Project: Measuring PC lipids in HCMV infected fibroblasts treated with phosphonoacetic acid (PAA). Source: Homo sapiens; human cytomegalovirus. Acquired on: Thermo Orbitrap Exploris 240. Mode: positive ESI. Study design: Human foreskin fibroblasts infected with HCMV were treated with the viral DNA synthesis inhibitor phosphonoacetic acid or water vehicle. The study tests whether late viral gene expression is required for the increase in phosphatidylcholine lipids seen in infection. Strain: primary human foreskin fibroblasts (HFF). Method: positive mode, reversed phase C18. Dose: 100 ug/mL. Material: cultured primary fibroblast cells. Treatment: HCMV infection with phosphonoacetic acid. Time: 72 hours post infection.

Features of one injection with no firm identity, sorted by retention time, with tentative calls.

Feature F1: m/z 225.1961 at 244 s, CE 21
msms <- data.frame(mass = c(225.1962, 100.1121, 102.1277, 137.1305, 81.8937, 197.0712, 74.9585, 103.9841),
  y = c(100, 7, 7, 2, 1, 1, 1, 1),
  label = c("C13H25N2O+ (precursor)", "C6H14N+", "C6H16N+", NA, NA, NA, NA, NA))
Result: [M+H]+ of C13H24N2O; best candidate, uncertain: Dicyclohexylurea, O=C(NC1CCCCC1)NC1CCCCC1. The spectrum may be mixed.
Structure candidates for C13H24N2O [M+H]+, most likely first: 52% Dicyclohexylurea, O=C(NC1CCCCC1)NC1CCCCC1; 48% something else

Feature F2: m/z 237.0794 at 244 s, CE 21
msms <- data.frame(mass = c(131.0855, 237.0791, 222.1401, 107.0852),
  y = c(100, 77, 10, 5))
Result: Candidate ion formulas, none certain: C12H14ClN2O+ 0.17. The spectrum may be mixed.

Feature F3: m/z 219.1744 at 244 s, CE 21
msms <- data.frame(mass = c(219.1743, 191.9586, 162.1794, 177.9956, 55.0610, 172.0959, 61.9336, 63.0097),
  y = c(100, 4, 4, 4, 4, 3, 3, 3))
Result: Ion formula probably C15H23O+. A better scan would help confirm this.

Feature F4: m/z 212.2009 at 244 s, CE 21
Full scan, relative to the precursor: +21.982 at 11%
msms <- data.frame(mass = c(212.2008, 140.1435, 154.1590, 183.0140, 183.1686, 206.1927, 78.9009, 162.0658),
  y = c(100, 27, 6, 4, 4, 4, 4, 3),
  label = c("C13H26NO+ (precursor)", "C9H18N+", "C10H20N+", NA, NA, NA, NA, NA))
Result: Ion formula probably C13H26NO+.

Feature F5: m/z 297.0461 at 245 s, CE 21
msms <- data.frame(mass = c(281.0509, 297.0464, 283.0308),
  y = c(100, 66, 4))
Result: Likely siloxane background ion. A better scan would help confirm this. The spectrum may be mixed.

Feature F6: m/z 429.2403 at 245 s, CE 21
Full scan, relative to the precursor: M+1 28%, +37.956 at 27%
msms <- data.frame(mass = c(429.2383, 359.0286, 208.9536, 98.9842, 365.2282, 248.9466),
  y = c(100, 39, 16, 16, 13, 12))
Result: Likely siloxane background ion. A better scan would help confirm this.

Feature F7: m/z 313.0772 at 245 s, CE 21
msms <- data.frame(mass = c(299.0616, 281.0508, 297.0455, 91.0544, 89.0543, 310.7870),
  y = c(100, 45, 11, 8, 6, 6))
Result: Precursor loses CH4O to 281.0508. The spectrum may be mixed.

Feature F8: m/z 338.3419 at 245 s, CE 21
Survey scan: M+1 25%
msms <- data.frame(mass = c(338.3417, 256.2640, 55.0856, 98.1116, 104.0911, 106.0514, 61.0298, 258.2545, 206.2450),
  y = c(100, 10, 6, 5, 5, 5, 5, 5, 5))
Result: Ion formula probably C22H44NO+. A better scan would help confirm this.

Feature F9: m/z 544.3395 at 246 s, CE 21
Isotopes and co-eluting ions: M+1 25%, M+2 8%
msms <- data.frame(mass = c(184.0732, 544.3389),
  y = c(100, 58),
  label = c("C5H15NO4P+", "C28H51NO7P+ (precursor)"))
Result: Tentatively the lipid LPC 20:4 (C28H50NO7P, [M+H]+).

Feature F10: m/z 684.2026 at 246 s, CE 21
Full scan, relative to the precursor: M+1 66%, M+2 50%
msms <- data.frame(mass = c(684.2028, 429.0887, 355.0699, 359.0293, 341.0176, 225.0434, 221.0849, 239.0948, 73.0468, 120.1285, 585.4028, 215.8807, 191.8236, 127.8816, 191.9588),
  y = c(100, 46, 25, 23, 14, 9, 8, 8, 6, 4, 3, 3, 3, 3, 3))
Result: Likely siloxane background ion.

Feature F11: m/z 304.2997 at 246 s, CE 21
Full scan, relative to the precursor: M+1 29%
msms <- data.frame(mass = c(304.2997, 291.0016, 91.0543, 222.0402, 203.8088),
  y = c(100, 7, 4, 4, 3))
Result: Ion formula probably C21H38N+.

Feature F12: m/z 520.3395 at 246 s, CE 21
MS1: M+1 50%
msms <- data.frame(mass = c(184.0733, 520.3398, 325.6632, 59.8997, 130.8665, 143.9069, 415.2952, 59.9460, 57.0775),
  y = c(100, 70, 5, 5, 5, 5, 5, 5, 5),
  label = c("C5H15NO4P+", "C26H51NO7P+ (precursor)", NA, NA, NA, NA, NA, NA, NA))
Result: Probably LPC 18:2, C26H50NO7P, as [M+H]+.

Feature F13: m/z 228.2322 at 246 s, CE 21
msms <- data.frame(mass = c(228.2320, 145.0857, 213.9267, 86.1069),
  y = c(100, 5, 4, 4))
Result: Ion formula probably C14H30NO+.

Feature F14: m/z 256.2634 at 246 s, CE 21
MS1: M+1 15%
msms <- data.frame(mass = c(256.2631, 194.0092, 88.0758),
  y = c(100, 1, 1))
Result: Ion formula C16H34NO+; adduct and structure open. A better scan would help confirm this.

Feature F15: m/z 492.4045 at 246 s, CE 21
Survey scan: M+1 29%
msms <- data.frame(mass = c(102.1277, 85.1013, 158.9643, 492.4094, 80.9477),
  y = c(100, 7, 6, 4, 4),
  label = c("C6H16N+", "C6H13+", NA, "C30H54NO4+ (precursor)", NA))
Result: Ion formula probably C30H54NO4+.

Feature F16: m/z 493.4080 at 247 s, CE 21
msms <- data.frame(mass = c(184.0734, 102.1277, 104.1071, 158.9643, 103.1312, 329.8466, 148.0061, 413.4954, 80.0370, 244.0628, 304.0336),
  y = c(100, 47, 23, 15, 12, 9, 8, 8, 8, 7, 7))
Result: Not annotated.
